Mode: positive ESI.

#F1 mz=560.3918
strong (>30%): 197.080 560.392 [C31H55NNaO6+ precursor]
medium (5-30%): 151.075 [C9H11O2+] 179.070 [C10H11O3+] 181.124 [C11H17O2+] 236.132 239.096 279.080 391.210 [C20H32NaO6+] 448.267 [C23H39NNaO6+] 451.227 558.374
weak (<5%): 133.066 [C9H9O+] 257.102 [C12H17O6+] 369.227 376.214 449.273 558.489
Ion formula probably C31H55NNaO6+. (p = 0.59). Eluted at 612 s.

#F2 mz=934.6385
strong (>30%): 219.176 [C15H23O+] 415.176 [C23H27O7+] 471.239 [C27H35O7+] 472.241 527.299 [C31H43O7+] 528.303 749.423 [C44H61O10+] 934.640 [C56H88NO10+ precursor]
medium (5-30%): 416.179 563.228 581.238 [C32H37O10+] 583.365 [C35H51O7+] 619.290 675.351 693.361 [C40H53O10+] 731.413 750.434 805.492 [C48H69O10+]
Tentatively CC(C)(C)c1cc(CCC(=O)OCC(CO)(COC(=O)CCc2cc(C(C)(C)C)c(O)c(C(C)(C)C)c2)COC(=O)CCc2cc(C(C)(C)C)c(O)c(C(C)(C)C)c2)cc(C(C)(C)C)c1O or a related isomer (C56H84O10, [M+NH4]+). This ion alone may not settle the call. (p = 0.50). Eluted at 647 s.

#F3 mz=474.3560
strong (>30%): 288.234 [C19H30NO+] 474.359 [C29H48NO4+ precursor]
medium (5-30%): 121.104 158.098 [C11H12N+] 160.113 [C11H14N+] 161.113 204.102 [C12H14NO2+] 206.115 207.126 215.118 222.116 250.107 [C13H16NO4+] 270.224 289.240 316.226 [C20H30NO2+] 349.201 362.233 [C21H32NO4+] 363.236
Ion formula probably C29H48NO4+. Likely class: Piperidines. (p = 0.81). Eluted at 657 s.

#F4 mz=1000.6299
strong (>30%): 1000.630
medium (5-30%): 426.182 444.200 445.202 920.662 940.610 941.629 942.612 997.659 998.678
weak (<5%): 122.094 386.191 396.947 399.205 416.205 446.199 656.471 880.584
Mass differences fit C2H4O2 to 940.610, HPO3 to 920.662. Formula: undetermined. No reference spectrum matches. Eluted at 679 s.

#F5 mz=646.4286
strong (>30%): 586.408 [C33H57NNaO6+ (loss of C2H4O2)] 646.429 [C35H61NNaO8+ precursor]
medium (5-30%): 188.144 [C13H18N+] 216.137 234.150 [C14H20NO2+] 235.151 244.133 262.144 280.155 298.163 362.157 [C17H25NNaO6+] 414.260 474.283 [C25H41NNaO6+] 475.286 526.382 534.303 [C27H45NNaO8+] 587.407 644.417
Ion formula probably C35H61NNaO8+. (p = 0.69). Eluted at 619 s.

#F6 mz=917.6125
strong (>30%): 415.175 [C23H27O7+] 471.239 [C27H35O7+] 527.300 [C31H43O7+] 528.304 693.363 [C40H53O10+] 749.426 [C44H61O10+] 750.429
medium (5-30%): 219.175 [C15H23O+] 416.178 472.242 563.229 [C32H35O9+] 619.288 [C36H43O9+] 675.352 [C40H51O9+] 694.366 731.414 [C44H59O9+] 732.414 751.433 805.487 [C48H69O10+]
[M+H]+ of C56H84O10; best candidate, uncertain: CC(C)(C)c1cc(CCC(=O)OCC(CO)(COC(=O)CCc2cc(C(C)(C)C)c(O)c(C(C)(C)C)c2)COC(=O)CCc2cc(C(C)(C)C)c(O)c(C(C)(C)C)c2)cc(C(C)(C)C)c1O. (p = 0.66). Eluted at 646 s.
Ranked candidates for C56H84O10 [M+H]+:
CC(C)(C)c1cc(CCC(=O)OCC(CO)(COC(=O)CCc2cc(C(C)(C)C)c(O)c(C(C)(C)C)c2)COC(=O)CCc2cc(C(C)(C)C)c(O)c(C(C)(C)C)c2)cc(C(C)(C)C)c1O: 0.66
something else: 0.34

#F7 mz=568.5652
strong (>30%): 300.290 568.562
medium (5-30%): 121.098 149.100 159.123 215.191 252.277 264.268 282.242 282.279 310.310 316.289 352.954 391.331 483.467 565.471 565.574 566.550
Ion formula probably C36H74NO3+. Eluted at 671 s.

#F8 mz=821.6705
strong (>30%): 184.074 [C5H15NO4P+]
medium (5-30%): 124.999 185.073 656.613 [C40H83NO3P+] 818.601 819.636 821.670 [C45H94N2O8P+ precursor]
weak (<5%): 111.120 170.098 [C12H12N+] 194.149 197.095 [C7H18O4P+] 217.182 440.339 [C25H46NO5+] 629.479 639.523 758.517 806.427 819.458
Likely formula C45H90NO8P ([M+NH4]+, ion C45H94N2O8P+). (p = 0.75). Eluted at 638 s.

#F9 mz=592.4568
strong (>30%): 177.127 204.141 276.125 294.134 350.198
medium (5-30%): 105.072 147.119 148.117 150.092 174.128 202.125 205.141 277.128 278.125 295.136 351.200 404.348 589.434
Small ions: 174.128 C12H16N+. Formula: undetermined. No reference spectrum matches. Eluted at 667 s.

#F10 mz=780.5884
strong (>30%): 184.074 [C5H15NO4P+]
medium (5-30%): 185.078 359.253 500.281 [C25H43NO7P+] 780.585 [C45H83NO7P+ precursor]
weak (<5%): 124.999 146.980 168.080 186.077 322.187 361.274 [C23H37O3+] 392.294 463.298 [C27H44O4P+] 546.385 750.540 [C43H77NO7P+ (loss of C2H6)] 751.545 778.501 778.578
Likely formula C45H82NO7P ([M+H]+, ion C45H83NO7P+). (p = 0.84). Eluted at 610 s.

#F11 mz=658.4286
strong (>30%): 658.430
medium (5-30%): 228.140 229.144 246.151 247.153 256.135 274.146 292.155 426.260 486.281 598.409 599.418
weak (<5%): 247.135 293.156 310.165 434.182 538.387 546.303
Mass differences fit C2H4O2 to 598.409. Tentative formulas, best first: C36H61NNaO8+ 0.13. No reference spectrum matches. Eluted at 625 s.

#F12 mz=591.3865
strong (>30%): 591.387 [C32H56NaO8+ precursor]
medium (5-30%): 213.076 479.262 [C24H40NaO8+] 589.441
weak (<5%): 139.074 [C6H12NaO2+] 149.061 [C9H9O2+] 167.069 [C7H12NaO3+] 184.070 193.050 [C10H9O4+] 195.067 [C10H11O4+] 211.060 [C10H11O5+] 214.077 307.110 309.130 423.197 [C20H32NaO8+] 480.266 481.281 535.321 [C28H48NaO8+ (loss of C4H8)]
Likely formula C32H56O8 ([M+Na]+, ion C32H56NaO8+). (p = 0.79). Eluted at 643 s.

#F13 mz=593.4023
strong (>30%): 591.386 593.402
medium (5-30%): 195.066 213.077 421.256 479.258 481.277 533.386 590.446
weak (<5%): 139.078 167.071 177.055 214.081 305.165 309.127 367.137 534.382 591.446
Ion formula probably C32H58NaO8+. Eluted at 646 s.

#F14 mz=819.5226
strong (>30%): 816.558 819.523 [C44H76NaO12+ precursor]
medium (5-30%): 259.096 277.108 [C15H17O5+] 283.118 287.091 293.172 [C15H26NaO4+] 305.102 323.114 [C16H19O7+] 647.378 [C34H56NaO10+] 759.499 [C42H72NaO10+ (loss of C2H4O2)] 760.505 817.562
weak (<5%): 184.071 324.117 379.175 644.413 756.537
Likely formula C44H76O12 ([M+Na]+, ion C44H76NaO12+). (p = 0.77). Eluted at 680 s.

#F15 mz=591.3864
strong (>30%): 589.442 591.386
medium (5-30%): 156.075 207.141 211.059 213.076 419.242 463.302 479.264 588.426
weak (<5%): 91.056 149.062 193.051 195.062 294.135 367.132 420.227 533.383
Ion formula probably C32H56NaO8+. Eluted at 649 s.

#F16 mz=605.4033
strong (>30%): 605.403 [C33H58NaO8+ precursor]
medium (5-30%): 225.078 [C11H13O5+] 493.278 [C25H42NaO8+]
weak (<5%): 151.075 [C9H11O2+] 161.060 [C10H9O2+] 179.071 [C10H11O3+] 189.054 197.082 [C10H13O4+] 207.067 [C11H11O4+] 226.078 321.131 [C15H22NaO6+] 377.195 [C19H30NaO6+] 381.154 [C17H26NaO8+] 433.257 [C23H38NaO6+] 494.281 545.381 [C31H54NaO6+ (loss of C2H4O2)] 546.385 602.437
Likely formula C33H58O8 ([M+Na]+, ion C33H58NaO8+). (p = 0.79). Eluted at 653 s.

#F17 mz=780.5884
strong (>30%): 184.074 [C5H15NO4P+] 780.588 [C45H83NO7P+ precursor]
medium (5-30%): 125.000 [C2H6O4P+] 168.079 [C5H15NO3P+] 185.079 500.277 [C25H43NO7P+] 777.473 777.563 777.612 778.500 778.532
weak (<5%): 104.107 222.102 371.277 577.464 629.528 750.541 755.538
Ion formula probably C45H83NO7P+. Likely class: Glycerophospholipids. (p = 0.90). Eluted at 640 s.

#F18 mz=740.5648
strong (>30%): 257.227 [C19H29+] 560.505 [C36H66NO3+] 561.507 722.555 [C42H76NO8+ (loss of H2O)] 723.561
medium (5-30%): 184.071 231.217 258.229 274.257 275.239 [C19H31O+] 286.279 292.267 456.136 542.499 562.504 [C32H68NO6+] 724.557 736.544 740.569 [C42H78NO9+ precursor]
Likely formula C42H77NO9 ([M+H]+, ion C42H78NO9+). (p = 0.96). Eluted at 661 s.

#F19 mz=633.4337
strong (>30%): 633.433 [C35H62NaO8+ precursor]
medium (5-30%): 54.983 409.182 [C19H30NaO8+] 521.306 [C27H46NaO8+] 522.313
weak (<5%): 93.068 133.100 166.099 208.172 335.111 347.191 371.217 372.291 410.185 431.340 [C24H47O6+] 459.383 630.456 631.530
Ion formula probably C35H62NaO8+. This scan alone may not settle the call. (p = 0.73). Eluted at 680 s.

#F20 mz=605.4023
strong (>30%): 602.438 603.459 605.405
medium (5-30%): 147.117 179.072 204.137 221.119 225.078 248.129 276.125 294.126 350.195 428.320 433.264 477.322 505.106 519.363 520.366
Ion formula probably C33H58NaO8+. This scan alone may not settle the call. Much of the strong signal is not assigned to this ion. Eluted at 665 s.

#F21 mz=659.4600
strong (>30%): 659.461 [C36H64N2NaO7+ precursor]
medium (5-30%): 223.144 246.153 269.149 333.143 353.204 381.276 417.271 [C22H38N2NaO4+] 443.325 465.329 [C24H46N2NaO5+] 487.316 [C26H44N2NaO5+] 547.336 [C28H48N2NaO7+] 598.409 [C34H57NNaO6+ (loss of C2H7NO)] 599.436 [C34H60N2NaO5+ (loss of C2H4O2)] 600.446
weak (<5%): 331.201 335.270 548.333
Likely formula C36H64N2O7 ([M+Na]+, ion C36H64N2NaO7+). This scan alone may not settle the call. (p = 0.85). Eluted at 623 s.

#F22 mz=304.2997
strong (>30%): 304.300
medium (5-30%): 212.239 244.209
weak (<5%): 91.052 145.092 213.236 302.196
The ion is C21H38N+. Eluted at 666 s.

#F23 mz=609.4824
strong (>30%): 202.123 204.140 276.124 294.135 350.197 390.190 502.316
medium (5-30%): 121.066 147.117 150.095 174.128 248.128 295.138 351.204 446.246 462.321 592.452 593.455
Small ions: 174.128 C12H16N+, 147.117 C11H15+, 121.066 C8H9O+. Formula: undetermined. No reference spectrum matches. Eluted at 668 s.

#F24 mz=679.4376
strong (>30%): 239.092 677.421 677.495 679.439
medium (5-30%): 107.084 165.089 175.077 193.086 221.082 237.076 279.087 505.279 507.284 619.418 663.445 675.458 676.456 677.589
Mass differences fit C2H4O2 to 619.418. Formula: undetermined. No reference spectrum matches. Eluted at 643 s.

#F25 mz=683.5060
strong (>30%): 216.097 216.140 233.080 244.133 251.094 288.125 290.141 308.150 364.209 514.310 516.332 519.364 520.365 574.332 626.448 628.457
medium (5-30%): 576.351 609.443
Formula: undetermined. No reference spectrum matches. Eluted at 656 s.

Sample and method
Organism or sample type: Tunicata
Mass spectrometer: Bruker Maxis qTOF
Preparation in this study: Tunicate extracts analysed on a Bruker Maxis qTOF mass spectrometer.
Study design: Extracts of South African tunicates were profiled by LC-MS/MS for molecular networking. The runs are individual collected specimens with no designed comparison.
Sample metadata: setting: South Africa marine collection; method: Bruker Maxis qTOF; material: tunicate extract
Project: South African Tunicate Collection
Tags: Tunicates
